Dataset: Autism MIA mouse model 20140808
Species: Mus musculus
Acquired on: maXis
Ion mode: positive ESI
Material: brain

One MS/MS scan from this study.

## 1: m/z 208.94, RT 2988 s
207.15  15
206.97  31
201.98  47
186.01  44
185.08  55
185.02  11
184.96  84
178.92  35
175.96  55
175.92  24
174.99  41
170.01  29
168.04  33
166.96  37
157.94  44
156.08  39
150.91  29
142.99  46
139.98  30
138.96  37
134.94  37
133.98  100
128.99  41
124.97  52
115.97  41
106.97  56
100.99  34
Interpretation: Reads as inorganic or metal-containing ion. Confidence 0.65.
